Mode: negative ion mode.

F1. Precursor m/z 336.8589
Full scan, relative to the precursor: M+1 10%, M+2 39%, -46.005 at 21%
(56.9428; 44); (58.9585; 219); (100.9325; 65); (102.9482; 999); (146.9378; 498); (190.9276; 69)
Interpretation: Reads as inorganic or metal-containing ion. Estimated probability 0.80. Elutes at 0.2 min. CE 35.

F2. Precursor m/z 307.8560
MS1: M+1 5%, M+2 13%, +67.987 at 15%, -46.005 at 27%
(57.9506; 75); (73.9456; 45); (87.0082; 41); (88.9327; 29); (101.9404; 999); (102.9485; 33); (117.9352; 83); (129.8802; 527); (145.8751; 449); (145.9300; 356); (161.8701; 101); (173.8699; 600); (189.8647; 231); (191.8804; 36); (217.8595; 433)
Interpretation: Reads as inorganic or metal-containing ion. Estimated probability 0.80. Elutes at 0.2 min. CE 35.

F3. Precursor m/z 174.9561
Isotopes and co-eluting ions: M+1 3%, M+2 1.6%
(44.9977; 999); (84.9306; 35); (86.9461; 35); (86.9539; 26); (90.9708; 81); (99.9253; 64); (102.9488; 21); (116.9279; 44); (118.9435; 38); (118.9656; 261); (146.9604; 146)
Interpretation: Reads as inorganic or metal-containing ion. Estimated probability 0.80. Elutes at 0.3 min. CE 35.

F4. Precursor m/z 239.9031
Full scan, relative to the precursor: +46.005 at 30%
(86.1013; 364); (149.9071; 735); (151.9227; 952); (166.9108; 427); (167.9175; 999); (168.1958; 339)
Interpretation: Reads as inorganic or metal-containing ion. Estimated probability 0.80. Elutes at 0.3 min. CE 35.

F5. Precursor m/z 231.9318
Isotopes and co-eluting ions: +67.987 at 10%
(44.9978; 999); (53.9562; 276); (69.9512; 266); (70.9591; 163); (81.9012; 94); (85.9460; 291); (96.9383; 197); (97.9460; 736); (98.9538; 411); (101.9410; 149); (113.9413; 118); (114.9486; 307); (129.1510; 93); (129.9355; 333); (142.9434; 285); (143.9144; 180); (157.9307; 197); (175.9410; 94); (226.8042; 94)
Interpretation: Reads as inorganic or metal-containing ion. Estimated probability 0.80. Elutes at 0.2 min. CE 35.

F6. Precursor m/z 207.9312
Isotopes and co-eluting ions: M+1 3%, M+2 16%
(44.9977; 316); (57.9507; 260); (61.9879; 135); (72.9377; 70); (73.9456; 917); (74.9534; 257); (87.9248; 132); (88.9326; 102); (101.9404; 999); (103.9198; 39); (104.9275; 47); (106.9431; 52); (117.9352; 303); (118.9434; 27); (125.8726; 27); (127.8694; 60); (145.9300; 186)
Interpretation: Reads as inorganic or metal-containing ion. Estimated probability 0.80. Elutes at 0.3 min. CE 35.

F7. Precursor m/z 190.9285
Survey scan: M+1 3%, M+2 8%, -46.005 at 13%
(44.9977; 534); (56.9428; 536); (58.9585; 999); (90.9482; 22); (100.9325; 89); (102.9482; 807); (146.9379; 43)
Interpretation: Reads as inorganic or metal-containing ion. Estimated probability 0.80. Elutes at 0.3 min. CE 35.

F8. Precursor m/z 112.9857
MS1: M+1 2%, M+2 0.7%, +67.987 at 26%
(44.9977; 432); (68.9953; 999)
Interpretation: [M-H]- of C2HF3O2, probably Trifluoroacetic acid, O=C(O)C(F)(F)F. Estimated probability 0.81. Elutes at 0.2 min. CE 35.
Candidates for C2HF3O2 [M-H]-, with the chance of each: Trifluoroacetic acid, O=C(O)C(F)(F)F 81% | something else 19%
Fragment ions: 68.9953 CF3-

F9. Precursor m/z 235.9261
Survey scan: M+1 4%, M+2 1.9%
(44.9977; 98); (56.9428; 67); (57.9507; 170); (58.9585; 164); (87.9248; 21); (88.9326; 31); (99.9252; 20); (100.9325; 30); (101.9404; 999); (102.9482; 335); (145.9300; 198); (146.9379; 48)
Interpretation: Reads as inorganic or metal-containing ion. Estimated probability 0.80. Elutes at 0.2 min. CE 35.

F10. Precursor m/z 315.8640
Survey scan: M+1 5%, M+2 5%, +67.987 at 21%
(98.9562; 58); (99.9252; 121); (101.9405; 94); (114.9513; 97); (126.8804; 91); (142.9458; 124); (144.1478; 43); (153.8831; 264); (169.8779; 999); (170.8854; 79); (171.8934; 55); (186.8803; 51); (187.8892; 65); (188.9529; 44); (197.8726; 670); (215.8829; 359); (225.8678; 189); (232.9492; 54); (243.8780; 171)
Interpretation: Reads as inorganic or metal-containing ion. Estimated probability 0.80. Elutes at 0.2 min. CE 35.

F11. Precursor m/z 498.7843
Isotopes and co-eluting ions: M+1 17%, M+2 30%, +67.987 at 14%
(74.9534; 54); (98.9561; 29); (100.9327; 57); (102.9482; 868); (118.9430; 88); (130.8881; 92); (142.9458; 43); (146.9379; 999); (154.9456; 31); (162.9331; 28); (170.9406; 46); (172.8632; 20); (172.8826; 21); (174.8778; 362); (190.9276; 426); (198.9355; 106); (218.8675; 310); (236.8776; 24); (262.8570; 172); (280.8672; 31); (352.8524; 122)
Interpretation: Reads as inorganic or metal-containing ion. Estimated probability 0.80. Elutes at 0.3 min. CE 35.

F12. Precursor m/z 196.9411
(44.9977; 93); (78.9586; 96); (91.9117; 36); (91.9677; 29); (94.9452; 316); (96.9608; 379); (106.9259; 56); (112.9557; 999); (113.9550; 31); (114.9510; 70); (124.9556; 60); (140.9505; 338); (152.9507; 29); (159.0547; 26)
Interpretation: Reads as inorganic or metal-containing ion. Estimated probability 0.80. Elutes at 0.2 min. CE 35.

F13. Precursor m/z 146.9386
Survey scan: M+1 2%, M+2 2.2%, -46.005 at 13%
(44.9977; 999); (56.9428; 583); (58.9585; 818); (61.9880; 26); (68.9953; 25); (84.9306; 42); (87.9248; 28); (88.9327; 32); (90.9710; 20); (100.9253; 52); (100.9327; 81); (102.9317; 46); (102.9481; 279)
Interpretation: Reads as inorganic or metal-containing ion. Estimated probability 0.80. Elutes at 0.3 min. CE 35.

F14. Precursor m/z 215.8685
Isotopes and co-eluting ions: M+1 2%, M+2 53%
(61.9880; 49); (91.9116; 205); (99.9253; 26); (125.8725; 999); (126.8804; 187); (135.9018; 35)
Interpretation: Reads as inorganic or metal-containing ion. Estimated probability 0.80. Elutes at 0.3 min. CE 35.

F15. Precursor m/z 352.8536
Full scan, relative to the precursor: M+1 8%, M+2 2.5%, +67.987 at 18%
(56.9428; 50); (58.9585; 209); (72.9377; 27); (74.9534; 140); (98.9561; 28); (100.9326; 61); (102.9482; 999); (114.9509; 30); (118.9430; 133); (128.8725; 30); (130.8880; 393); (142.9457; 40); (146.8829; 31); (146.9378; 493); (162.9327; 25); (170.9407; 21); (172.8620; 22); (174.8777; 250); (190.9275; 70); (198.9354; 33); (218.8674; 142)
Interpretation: Reads as inorganic or metal-containing ion. Estimated probability 0.80. Elutes at 0.2 min. CE 35.

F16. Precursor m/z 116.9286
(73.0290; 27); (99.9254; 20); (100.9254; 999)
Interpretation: Reads as inorganic or metal-containing ion. Estimated probability 0.80. Elutes at 0.3 min. CE 35.

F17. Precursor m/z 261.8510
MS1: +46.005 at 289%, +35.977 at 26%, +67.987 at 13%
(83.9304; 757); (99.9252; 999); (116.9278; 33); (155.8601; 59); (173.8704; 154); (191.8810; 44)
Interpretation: Reads as inorganic or metal-containing ion. Estimated probability 0.80. Elutes at 0.3 min. CE 35.

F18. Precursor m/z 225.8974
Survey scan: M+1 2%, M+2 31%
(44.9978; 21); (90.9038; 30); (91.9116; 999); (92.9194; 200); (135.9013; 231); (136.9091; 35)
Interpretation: Reads as inorganic or metal-containing ion. Estimated probability 0.80. Elutes at 0.2 min. CE 35.

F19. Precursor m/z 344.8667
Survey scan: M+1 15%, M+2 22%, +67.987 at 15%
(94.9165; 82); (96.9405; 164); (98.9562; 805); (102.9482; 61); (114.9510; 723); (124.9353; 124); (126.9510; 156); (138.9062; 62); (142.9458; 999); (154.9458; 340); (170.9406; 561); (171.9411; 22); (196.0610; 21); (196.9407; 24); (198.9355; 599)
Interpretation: Reads as inorganic or metal-containing ion. Estimated probability 0.80. Elutes at 0.2 min. CE 35.

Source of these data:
Sample origin: Homo sapiens
Acquired on: Thermo Orbitrap Fusion Lumos Tribrid
Preparation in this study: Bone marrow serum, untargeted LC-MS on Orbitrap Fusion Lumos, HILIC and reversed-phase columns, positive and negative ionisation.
This injection: treatment: CD19 CAR T cell therapy; time: day 28 after CAR T infusion; material: bone marrow serum; method: reversed-phase negative; clinical group: leukemia, long-term responder to CD19 CAR T therapy
Study: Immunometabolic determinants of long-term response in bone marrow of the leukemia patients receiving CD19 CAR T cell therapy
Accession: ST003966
